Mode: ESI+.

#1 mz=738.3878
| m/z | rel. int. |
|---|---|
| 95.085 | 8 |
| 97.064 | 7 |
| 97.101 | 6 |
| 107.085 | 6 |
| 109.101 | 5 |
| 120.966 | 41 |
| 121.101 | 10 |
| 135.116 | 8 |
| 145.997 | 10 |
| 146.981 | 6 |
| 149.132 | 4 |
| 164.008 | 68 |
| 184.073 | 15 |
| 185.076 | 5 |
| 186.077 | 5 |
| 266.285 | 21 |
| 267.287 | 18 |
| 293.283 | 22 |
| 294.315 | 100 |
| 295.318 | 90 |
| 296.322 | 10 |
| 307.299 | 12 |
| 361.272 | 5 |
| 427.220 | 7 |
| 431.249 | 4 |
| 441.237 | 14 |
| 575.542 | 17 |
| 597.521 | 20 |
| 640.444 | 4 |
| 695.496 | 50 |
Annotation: Fragments with one fitting formula: 135.116 C10H15+, 121.101 C9H13+, 109.101 C8H13+, 107.085 C8H11+, 97.101 C7H13+, 95.085 C7H11+. Elutes at 3567 s.

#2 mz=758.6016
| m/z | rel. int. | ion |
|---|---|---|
| 97.101 | 5 | C7H13+ |
| 184.073 | 100 | C5H15NO4P+ |
| 339.289 | 8 | C21H39O3+ |
| 340.293 | 10 |  |
| 341.295 | 5 |  |
| 366.307 | 4 |  |
| 367.320 | 9 | C23H43O3+ |
| 368.324 | 15 |  |
| 369.327 | 9 |  |
| 393.336 | 10 | C25H45O3+ |
| 394.340 | 21 |  |
| 395.342 | 15 |  |
| 617.586 | 24 | C41H77O3+ |
Annotation: Best ion formula, uncertain: C43H85NO7P+. Elutes at 3654 s.

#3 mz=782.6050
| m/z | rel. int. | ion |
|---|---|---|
| 91.054 | 17 | C7H7+ |
| 93.070 | 24 | C7H9+ |
| 94.073 | 7 |  |
| 95.085 | 31 | C7H11+ |
| 96.089 | 9 |  |
| 97.101 | 7 | C7H13+ |
| 105.070 | 15 | C8H9+ |
| 107.085 | 17 | C8H11+ |
| 108.089 | 6 |  |
| 109.101 | 17 | C8H13+ |
| 119.085 | 16 | C9H11+ |
| 120.089 | 7 |  |
| 120.966 | 11 |  |
| 121.101 | 23 | C9H13+ |
| 122.104 | 8 |  |
| 123.117 | 7 | C9H15+ |
| 131.086 | 9 | C10H11+ |
| 133.101 | 12 | C10H13+ |
| 135.117 | 14 | C10H15+ |
| 146.982 | 100 |  |
| 147.117 | 7 | C11H15+ |
| 164.008 | 12 |  |
| 184.073 | 77 | C5H15NO4P+ |
| 264.269 | 8 | C18H34N+ |
| 294.315 | 31 | C20H40N+ |
| 295.319 | 36 |  |
| 296.322 | 14 |  |
| 389.305 | 47 | C25H41O3+ |
| 390.308 | 88 |  |
| 391.311 | 61 |  |
| 392.289 | 12 |  |
| 393.295 | 22 |  |
| 394.298 | 12 |  |
| 577.514 | 21 |  |
| 599.497 | 13 |  |
| 619.565 | 9 | C40H75O4+ |
Annotation: Best ion formula, uncertain: C45H85NO7P+. This scan alone may not settle the call. Elutes at 3603 s.

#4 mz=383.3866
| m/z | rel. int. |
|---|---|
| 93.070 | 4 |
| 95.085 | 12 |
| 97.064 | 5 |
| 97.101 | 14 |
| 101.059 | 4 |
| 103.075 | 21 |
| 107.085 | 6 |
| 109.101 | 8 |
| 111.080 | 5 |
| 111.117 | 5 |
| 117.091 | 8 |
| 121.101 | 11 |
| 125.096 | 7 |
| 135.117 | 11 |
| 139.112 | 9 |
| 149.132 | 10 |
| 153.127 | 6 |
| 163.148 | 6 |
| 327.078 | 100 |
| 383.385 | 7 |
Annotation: Likely formula C25H50O2 ([M+H]+, ion C25H51O2+). Much of the strong signal is not assigned to this ion. Elutes at 3581 s.

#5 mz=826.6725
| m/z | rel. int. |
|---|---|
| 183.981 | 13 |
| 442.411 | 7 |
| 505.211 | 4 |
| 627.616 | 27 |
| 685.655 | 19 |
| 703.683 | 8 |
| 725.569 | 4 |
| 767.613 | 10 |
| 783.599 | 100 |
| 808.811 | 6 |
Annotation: Best ion formula, uncertain: C48H92NO9+. This scan alone may not settle the call. Much of the strong signal is not assigned to this ion. Elutes at 3625 s.

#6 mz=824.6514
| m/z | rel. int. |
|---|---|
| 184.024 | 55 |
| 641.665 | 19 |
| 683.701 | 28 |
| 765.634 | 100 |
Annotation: Composition C48H91NO7P+; not identified further. This scan alone may not settle the call. Elutes at 3600 s.

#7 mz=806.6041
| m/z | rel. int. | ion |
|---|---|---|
| 183.972 | 7 |  |
| 386.281 | 4 | C21H41NO3P+ |
| 389.325 | 5 |  |
| 392.291 | 87 | C20H43NO4P+ |
| 415.328 | 46 |  |
| 418.339 | 14 |  |
| 420.343 | 11 |  |
| 421.344 | 12 |  |
| 422.371 | 5 |  |
| 446.357 | 7 |  |
| 607.610 | 6 |  |
| 665.623 | 100 | C46H81O2+ |
| 762.600 | 8 |  |
| 788.639 | 17 |  |
Annotation: Best ion formula, uncertain: C47H85NO7P+. Elutes at 3645 s.

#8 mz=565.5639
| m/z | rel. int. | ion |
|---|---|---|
| 281.296 | 28 | C18H37N2+ |
| 282.279 | 100 | C18H36NO+ |
| 283.283 | 17 |  |
| 299.306 | 49 | C18H39N2O+ |
| 300.309 | 8 |  |
| 309.327 | 27 | C20H41N2+ |
| 310.310 | 97 | C20H40NO+ |
| 311.314 | 18 |  |
| 327.337 | 50 | C20H43N2O+ |
| 328.341 | 10 |  |
| 565.568 | 4 | C36H73N2O2+ (precursor) |
Annotation: [M+H]+ of C36H72N2O2; probably N-[2-(hexadecanoylamino)ethyl]octadecanamide, CCCCCCCCCCCCCCCCCC(=O)NCCNC(=O)CCCCCCCCCCCCCCC or a near isomer. Elutes at 3608 s.
Candidates for C36H72N2O2 [M+H]+, with the chance of each: N-[2-(hexadecanoylamino)ethyl]octadecanamide, CCCCCCCCCCCCCCCCCC(=O)NCCNC(=O)CCCCCCCCCCCCCCC (0.73) | none of these (0.27)

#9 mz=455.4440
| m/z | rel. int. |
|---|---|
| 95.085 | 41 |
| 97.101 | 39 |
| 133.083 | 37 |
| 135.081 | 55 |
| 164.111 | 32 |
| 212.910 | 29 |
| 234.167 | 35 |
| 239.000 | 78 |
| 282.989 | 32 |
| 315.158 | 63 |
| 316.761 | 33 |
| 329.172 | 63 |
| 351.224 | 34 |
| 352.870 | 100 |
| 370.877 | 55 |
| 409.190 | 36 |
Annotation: Best ion formula, uncertain: C29H59O3+. This scan alone may not settle the call. Elutes at 3586 s.

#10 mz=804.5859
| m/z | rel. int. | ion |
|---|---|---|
| 183.993 | 7 |  |
| 385.276 | 30 | C28H35N+• |
| 420.323 | 100 | C22H47NO4P+ |
| 605.589 | 14 |  |
| 663.587 | 5 |  |
| 760.535 | 4 |  |
| 761.579 | 10 |  |
| 786.572 | 12 |  |
Annotation: Composition C47H83NO7P+; not identified further. This scan alone may not settle the call. Elutes at 3635 s.

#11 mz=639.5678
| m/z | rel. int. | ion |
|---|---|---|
| 91.054 | 7 | C7H7+ |
| 93.070 | 15 | C7H9+ |
| 95.085 | 28 | C7H11+ |
| 97.064 | 16 | C6H9O+ |
| 97.101 | 12 | C7H13+ |
| 105.070 | 6 | C8H9+ |
| 107.085 | 15 | C8H11+ |
| 109.101 | 16 | C8H13+ |
| 111.117 | 6 | C8H15+ |
| 119.085 | 9 | C9H11+ |
| 121.101 | 22 | C9H13+ |
| 123.117 | 7 | C9H15+ |
| 131.085 | 5 | C10H11+ |
| 133.101 | 6 | C10H13+ |
| 135.117 | 17 | C10H15+ |
| 147.116 | 4 | C11H15+ |
| 149.132 | 6 | C11H17+ |
| 203.179 | 4 | C15H23+ |
| 215.179 | 4 | C16H23+ |
| 283.262 | 11 | C18H35O2+ |
| 284.266 | 7 |  |
| 307.299 | 100 | C21H39O+ |
| 311.294 | 12 | C20H39O2+ |
| 312.298 | 7 |  |
| 313.252 | 9 | C22H33O+ |
| 621.560 | 12 | C43H73O2+ loss of H2O |
| 639.570 | 44 | C43H75O3+ (precursor) |
Annotation: Best ion formula, uncertain: C43H75O3+. Elutes at 3611 s.

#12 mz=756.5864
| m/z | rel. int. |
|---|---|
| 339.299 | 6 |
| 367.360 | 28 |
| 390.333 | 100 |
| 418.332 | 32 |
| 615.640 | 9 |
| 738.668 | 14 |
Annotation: Composition C43H83NO7P+; not identified further. This scan alone may not settle the call. Elutes at 3630 s.

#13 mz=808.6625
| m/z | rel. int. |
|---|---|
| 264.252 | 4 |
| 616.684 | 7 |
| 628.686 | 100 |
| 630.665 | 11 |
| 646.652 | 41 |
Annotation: Composition C48H90NO8+; not identified further. This scan alone may not settle the call. Elutes at 3625 s.

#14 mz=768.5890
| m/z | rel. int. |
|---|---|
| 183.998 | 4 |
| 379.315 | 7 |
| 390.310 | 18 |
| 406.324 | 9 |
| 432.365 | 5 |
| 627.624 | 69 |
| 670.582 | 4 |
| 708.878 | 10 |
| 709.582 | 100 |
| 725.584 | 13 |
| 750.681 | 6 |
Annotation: Best ion formula, uncertain: C44H83NO7P+. This scan alone may not settle the call. Elutes at 3603 s.

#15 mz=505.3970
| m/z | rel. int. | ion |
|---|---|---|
| 95.085 | 65 | C7H11+ |
| 97.101 | 60 | C7H13+ |
| 109.101 | 100 | C8H13+ |
| 111.117 | 58 | C8H15+ |
| 123.116 | 84 | C9H15+ |
| 135.116 | 30 | C10H15+ |
| 137.132 | 57 | C10H17+ |
| 151.149 | 26 |  |
| 165.163 | 22 | C12H21+ |
| 173.162 | 15 |  |
| 177.163 | 37 | C13H21+ |
| 217.773 | 16 |  |
| 240.269 | 68 | C16H34N+ |
| 255.181 | 15 |  |
| 445.267 | 32 |  |
| 455.461 | 51 |  |
| 486.439 | 17 |  |
| 487.498 | 21 |  |
Annotation: Best ion formula, uncertain: C30H53N2O4+. This scan alone may not settle the call. Elutes at 3596 s.

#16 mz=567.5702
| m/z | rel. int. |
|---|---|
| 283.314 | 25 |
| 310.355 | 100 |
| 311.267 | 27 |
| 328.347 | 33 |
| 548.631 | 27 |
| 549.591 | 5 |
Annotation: Best ion formula, uncertain: C36H73N2O2+. The selected precursor is its M+2 isotope peak. Elutes at 3618 s.

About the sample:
Sample origin: Homo sapiens
MS platform: LTQ Orbitrap Velos
Material: Calu-3 2B4 cells
Treatment: icMERS-CoV infection
Time: 7 hours
Method: lipidomics, positive mode
Project: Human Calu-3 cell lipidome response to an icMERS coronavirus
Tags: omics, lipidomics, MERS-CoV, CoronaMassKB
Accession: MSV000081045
